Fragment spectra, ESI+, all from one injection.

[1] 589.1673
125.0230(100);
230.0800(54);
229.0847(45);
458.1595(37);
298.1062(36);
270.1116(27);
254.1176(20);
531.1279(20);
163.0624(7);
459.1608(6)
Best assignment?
Ion formula probably C32H29O11+. A better scan would help confirm this. Elutes at 8.9 min.

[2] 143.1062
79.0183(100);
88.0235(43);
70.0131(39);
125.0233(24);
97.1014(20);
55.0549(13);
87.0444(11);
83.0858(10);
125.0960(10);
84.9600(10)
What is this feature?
Neutral losses: H2O to 125.0960, CH2O2 to 97.1014, C4H8 to 87.0444, C2H4O2 to 83.0858. Peaks explained: 97.1014 C7H13+, 55.0549 C4H7+. C8H15O2+; most likely C8H14O2 as [M+H]+. No structure assigned. Some main peaks are unassigned, so the spectrum may be mixed. Elutes at 8.7 min.

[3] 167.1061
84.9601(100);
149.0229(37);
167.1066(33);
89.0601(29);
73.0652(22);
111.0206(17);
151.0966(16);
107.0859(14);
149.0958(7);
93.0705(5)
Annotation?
Neutral losses: C2H4O2 to 107.0859, C6H6 to 89.0601. Peaks explained: 149.0958 C10H13O+, 107.0859 C8H11+, 73.0652 C4H9O+. C10H15O2+; most likely C10H14O2 as [M+H]+. No structure assigned. Some main peaks are unassigned, so the spectrum may be mixed. Elutes at 8.8 min.

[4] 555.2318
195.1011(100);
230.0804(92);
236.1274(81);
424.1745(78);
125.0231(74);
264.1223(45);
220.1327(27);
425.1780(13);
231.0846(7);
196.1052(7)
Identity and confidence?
Formula candidates: C29H35N2O9+ 0.17. Elutes at 8.7 min.

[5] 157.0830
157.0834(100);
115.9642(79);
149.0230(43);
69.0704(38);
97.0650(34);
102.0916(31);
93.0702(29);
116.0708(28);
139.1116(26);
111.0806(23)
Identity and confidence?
Ion formula C6H14NaO3+; adduct and structure open. Another ion of the same compound would help confirm this. Some main peaks are unassigned, so the spectrum may be mixed. Elutes at 8.7 min.

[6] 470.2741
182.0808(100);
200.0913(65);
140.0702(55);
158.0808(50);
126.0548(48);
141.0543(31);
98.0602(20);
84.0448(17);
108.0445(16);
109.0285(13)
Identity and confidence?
Formula candidates: C24H40NO8+ 0.79. If C24H40NO8+: peaks explained: 200.0913 C9H14NO4+, 182.0808 C9H12NO3+, 158.0808 C7H12NO3+, 141.0543 C7H9O3+, 109.0285 C6H5O2+. Elutes at 8.6 min.

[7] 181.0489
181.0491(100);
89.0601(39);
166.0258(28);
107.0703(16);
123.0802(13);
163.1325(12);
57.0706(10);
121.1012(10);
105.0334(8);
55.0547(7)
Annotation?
Ion formula probably C9H9O4+. A better scan would help confirm this. Elutes at 8.6 min.

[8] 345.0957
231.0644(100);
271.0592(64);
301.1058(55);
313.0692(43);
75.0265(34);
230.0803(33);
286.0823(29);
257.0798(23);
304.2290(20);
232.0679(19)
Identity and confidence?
Neutral losses: CH4O to 313.0692, CO2 to 301.1058. Fragments: 301.1058 C17H17O5+, 271.0592 C15H11O5+, 231.0644 C13H11O4+. [M+H]+ of C18H16O7, probably Trypacidin, COC(=O)C1=CC(=O)C=C(OC)C12Oc1cc(C)cc(OC)c1C2=O. (p = 0.81). Elutes at 8.9 min.
Possible structures for C18H16O7 [M+H]+ (probability): Trypacidin, COC(=O)C1=CC(=O)C=C(OC)C12Oc1cc(C)cc(OC)c1C2=O: 0.81 | none of these: 0.19

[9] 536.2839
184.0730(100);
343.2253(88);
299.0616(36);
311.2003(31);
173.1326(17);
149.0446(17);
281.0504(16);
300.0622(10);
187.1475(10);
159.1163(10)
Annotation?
By mass alone: 173.1326 C13H17+, 159.1163 C12H15+. Elutes at 8.8 min.

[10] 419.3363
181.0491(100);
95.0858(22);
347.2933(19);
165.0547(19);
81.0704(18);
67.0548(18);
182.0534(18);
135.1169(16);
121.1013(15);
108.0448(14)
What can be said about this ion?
By mass alone: 95.0858 C7H11+, 81.0704 C6H9+, 67.0548 C5H7+. Elutes at 8.8 min.

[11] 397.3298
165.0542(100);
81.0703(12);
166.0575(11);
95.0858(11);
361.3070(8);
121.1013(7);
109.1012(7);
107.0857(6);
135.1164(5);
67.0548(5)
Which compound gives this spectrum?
Fragments: 135.1164 C10H15+, 121.1013 C9H13+, 109.1012 C8H13+, 107.0857 C8H11+, 95.0858 C7H11+, 81.0703 C6H9+. Ion formula C24H45O4+; adduct and structure open. Elutes at 8.9 min.

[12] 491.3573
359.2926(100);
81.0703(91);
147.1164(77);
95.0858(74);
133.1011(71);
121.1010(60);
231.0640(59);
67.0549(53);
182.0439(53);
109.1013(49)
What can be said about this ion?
Formula candidates: C26H51O8+ 0.56; C27H47N4O4+ 0.11. The first would be C26H50O8 as [M+H]+. If C26H51O8+: assigned ions: 359.2926 C24H39O2+, 147.1164 C11H15+, 81.0703 C6H9+. Elutes at 8.6 min.

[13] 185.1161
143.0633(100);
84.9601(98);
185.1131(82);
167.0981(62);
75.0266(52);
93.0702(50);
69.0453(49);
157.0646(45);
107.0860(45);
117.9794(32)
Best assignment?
By mass alone: 107.0860 C8H11+, 93.0702 C7H9+. Elutes at 8.6 min.

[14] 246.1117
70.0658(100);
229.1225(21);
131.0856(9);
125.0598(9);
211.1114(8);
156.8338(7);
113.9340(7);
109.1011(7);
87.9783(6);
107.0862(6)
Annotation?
Main product ions: 131.0856 C10H11+, 125.0598 C7H9O2+, 70.0658 C4H8N+. Ion formula probably C14H16NO3+. (p = 0.86). Elutes at 8.7 min.

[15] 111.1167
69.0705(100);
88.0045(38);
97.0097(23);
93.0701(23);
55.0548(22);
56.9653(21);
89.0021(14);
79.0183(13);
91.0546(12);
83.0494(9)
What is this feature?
Neutral losses: C3H6 to 69.0705, C4H8 to 55.0548. Main product ions: 69.0705 C5H9+, 55.0548 C4H7+. Ion formula C8H15+; adduct and structure open. Elutes at 8.9 min.

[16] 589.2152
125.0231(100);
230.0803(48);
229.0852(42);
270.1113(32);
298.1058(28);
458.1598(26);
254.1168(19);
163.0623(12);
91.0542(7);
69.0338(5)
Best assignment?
By mass alone: 91.0542 C7H7+, 69.0338 C4H5O+. Elutes at 8.8 min.

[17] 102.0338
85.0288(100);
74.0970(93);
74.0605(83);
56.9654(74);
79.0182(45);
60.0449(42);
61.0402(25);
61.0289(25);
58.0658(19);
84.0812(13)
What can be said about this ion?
Not annotated. Elutes at 8.7 min.

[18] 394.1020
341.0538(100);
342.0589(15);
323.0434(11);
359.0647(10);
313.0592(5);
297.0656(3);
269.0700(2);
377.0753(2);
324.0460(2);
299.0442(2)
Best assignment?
Neutral losses: H2O + NH3 to 359.0647. Formula candidates: C20H16N3O6+ 0.77; C16H22NNaO7P+ 0.09. The first would be C20H15N3O6 as [M+H]+. Elutes at 8.9 min.

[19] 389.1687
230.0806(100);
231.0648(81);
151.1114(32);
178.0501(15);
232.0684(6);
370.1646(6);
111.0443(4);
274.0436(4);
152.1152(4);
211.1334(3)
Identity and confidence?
C20H25N2O6+; most likely C20H24N2O6 as [M+H]+. No structure assigned. (p = 0.87). Elutes at 8.6 min.

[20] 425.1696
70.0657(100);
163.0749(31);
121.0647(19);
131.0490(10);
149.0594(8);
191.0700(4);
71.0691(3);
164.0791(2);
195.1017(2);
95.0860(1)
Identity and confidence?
Main product ions: 163.0749 C10H11O2+, 121.0647 C8H9O+, 70.0657 C4H8N+. Ion formula probably C23H25N2O6+. (p = 0.66). Elutes at 8.9 min.

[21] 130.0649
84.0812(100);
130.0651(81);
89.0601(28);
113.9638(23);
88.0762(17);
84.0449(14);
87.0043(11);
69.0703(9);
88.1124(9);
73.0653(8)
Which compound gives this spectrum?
Ion formula probably C9H8N+. This spectrum alone may not be enough to confirm it. Some main peaks are unassigned, so the spectrum may be mixed. Elutes at 8.6 min.

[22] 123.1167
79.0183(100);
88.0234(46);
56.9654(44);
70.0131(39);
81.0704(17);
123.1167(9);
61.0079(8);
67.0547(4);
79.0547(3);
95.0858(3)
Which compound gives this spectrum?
Neutral losses: C3H6 to 81.0704. Ion formula probably C9H15+. Some main peaks are unassigned, so the spectrum may be mixed. Elutes at 8.8 min.

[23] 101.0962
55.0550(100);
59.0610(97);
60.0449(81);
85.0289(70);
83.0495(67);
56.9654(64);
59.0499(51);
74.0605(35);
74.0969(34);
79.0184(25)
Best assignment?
Neutral losses: C3H6 to 59.0499, C2H6O to 55.0550. Peaks explained: 59.0499 C3H7O+, 55.0550 C4H7+. Ion formula probably C6H13O+. Some main peaks are unassigned, so the spectrum may be mixed. Elutes at 8.8 min.

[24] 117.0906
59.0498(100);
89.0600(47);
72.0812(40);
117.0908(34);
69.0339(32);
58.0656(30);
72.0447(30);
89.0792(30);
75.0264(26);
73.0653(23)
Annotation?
Neutral losses: C2H4 to 89.0600. Fragment formulas: 89.0600 C4H9O2+, 73.0653 C4H9O+, 69.0339 C4H5O+, 59.0498 C3H7O+. Ion formula probably C6H13O2+. (p = 0.76). Elutes at 8.8 min.

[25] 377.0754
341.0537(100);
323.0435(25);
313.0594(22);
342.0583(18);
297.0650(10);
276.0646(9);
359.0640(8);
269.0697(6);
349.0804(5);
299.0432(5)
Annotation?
Neutral losses: 3 H2O to 323.0435, CH2O2 + H2O to 313.0594. Formula candidates: C18H15F2N2O3S+ 0.69. The first would be C18H14F2N2O3S as [M+H]+. If C18H15F2N2O3S+: fragments: 341.0537 C18H11F2N2OS+, 323.0435 C18H9F2N2S+, 313.0594 C17H11F2N2S+. Elutes at 8.7 min.

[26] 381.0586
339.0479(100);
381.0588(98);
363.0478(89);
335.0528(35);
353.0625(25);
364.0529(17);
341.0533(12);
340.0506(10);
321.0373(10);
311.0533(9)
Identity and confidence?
Neutral losses: H2O to 363.0478, C2H2O to 339.0479, CH2O2 to 335.0528. Elutes at 8.8 min.

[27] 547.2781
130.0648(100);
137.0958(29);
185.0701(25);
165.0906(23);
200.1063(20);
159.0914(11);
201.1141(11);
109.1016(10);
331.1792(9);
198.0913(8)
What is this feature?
C32H39N2O6+; most likely C32H38N2O6 as [M+H]+. No structure assigned. (p = 0.85). Elutes at 8.8 min.

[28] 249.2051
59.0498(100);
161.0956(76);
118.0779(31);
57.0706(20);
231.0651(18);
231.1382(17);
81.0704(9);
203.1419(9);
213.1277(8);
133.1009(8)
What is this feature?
By mass alone: 59.0498 C3H7O+, 57.0706 C4H9+. Elutes at 8.7 min.

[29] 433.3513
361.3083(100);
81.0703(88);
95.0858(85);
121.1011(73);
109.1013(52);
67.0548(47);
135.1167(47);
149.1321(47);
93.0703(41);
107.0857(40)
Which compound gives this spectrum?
Main product ions: 361.3083 C24H41O2+, 121.1011 C9H13+, 95.0858 C7H11+, 81.0703 C6H9+. C24H49O6+; most likely C24H48O6 as [M+H]+. No structure assigned. (p = 0.76). Elutes at 8.9 min.
Possible structures for C24H48O6 [M+H]+ (probability): CCCCCCCC(O)C(O)CCC(O)C(O)CCCCCCCCCCC(=O)O (in silico): 0.06 | Tetrasclerol F, CCCCCCCCCC(O)C(O)CCC(O)C(O)CCCCCCCCC(=O)O: 0.04 | none of these: 0.90

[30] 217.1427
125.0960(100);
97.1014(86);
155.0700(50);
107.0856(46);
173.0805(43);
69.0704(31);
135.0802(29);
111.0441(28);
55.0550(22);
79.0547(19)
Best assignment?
Fragment formulas: 173.0805 C8H13O4+, 155.0700 C8H11O3+, 125.0960 C8H13O+, 107.0856 C8H11+, 97.1014 C7H13+, 69.0704 C5H9+. Tentatively 10-Methoxy-10-oxodecanoic acid, COC(=O)CCCCCCCCC(=O)O or a related isomer (C11H20O4, [M+H]+). (p = 0.51). Elutes at 8.8 min.

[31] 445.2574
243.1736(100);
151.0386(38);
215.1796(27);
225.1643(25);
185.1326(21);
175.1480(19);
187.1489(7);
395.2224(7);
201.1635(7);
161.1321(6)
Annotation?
Ion formula probably C26H37O6+. This spectrum alone may not be enough to confirm it. (p = 0.61). Elutes at 8.9 min.

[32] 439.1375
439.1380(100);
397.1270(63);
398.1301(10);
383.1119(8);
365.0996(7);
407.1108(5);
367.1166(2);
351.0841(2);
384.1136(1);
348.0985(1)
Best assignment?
Neutral losses: C2H2O to 397.1270. Tentatively COc1cc2oc(=O)cc(OC)c2c(C)c1-c1c(OC)cc(C)c2c(OC)cc(=O)oc12 or a related isomer (C24H22O8, [M+H]+). (p = 0.50). Elutes at 8.9 min.
Possible structures for C24H22O8 [M+H]+ (probability): Kotanin, COc1cc(C)c2c(OC)cc(=O)oc2c1-c1c(OC)cc(C)c2c(OC)cc(=O)oc12: 0.30 | COc1cc2oc(=O)cc(OC)c2c(C)c1-c1c(OC)cc(C)c2c(OC)cc(=O)oc12: 0.04 | none of these: 0.66

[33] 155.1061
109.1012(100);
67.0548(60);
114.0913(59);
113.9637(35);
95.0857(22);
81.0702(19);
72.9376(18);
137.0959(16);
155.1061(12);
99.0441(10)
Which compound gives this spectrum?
Neutral losses: H2O to 137.0959, CH2O2 to 109.1012, C4H8 to 99.0441, C2H4O2 to 95.0857. Main product ions: 137.0959 C9H13O+, 109.1012 C8H13+, 99.0441 C5H7O2+, 95.0857 C7H11+, 81.0702 C6H9+, 67.0548 C5H7+. C9H15O2+; most likely C9H14O2 as [M+H]+. No structure assigned. (p = 0.90). Elutes at 8.8 min.
Possible structures for C9H14O2 [M+H]+ (probability): 5-pent-1-enyloxolan-2-one, CCCC=CC1CCC(=O)O1: 0.14 | none of these: 0.86

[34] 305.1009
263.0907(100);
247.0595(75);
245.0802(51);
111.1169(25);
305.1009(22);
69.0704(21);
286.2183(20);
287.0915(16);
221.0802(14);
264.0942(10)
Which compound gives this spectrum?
Neutral losses: H2O to 287.0915, C2H2O to 263.0907, C2H4O2 to 245.0802. Main product ions: 263.0907 C14H15O5+, 247.0595 C13H11O5+. Tentatively COc1cc(OC)c2c(O)c3c(cc2c1)OC(C)(O)CC3=O (C16H16O6, [M+H]+). (p = 0.53). Elutes at 8.7 min.
Possible structures for C16H16O6 [M+H]+ (probability): COc1cc(OC)c2c(O)c3c(cc2c1)OC(C)(O)CC3=O: 0.53 | none of these: 0.47

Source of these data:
Organisms in the study include: Bacteria, Fungi
Mass spectrometer: Q Exactive Plus
Preparation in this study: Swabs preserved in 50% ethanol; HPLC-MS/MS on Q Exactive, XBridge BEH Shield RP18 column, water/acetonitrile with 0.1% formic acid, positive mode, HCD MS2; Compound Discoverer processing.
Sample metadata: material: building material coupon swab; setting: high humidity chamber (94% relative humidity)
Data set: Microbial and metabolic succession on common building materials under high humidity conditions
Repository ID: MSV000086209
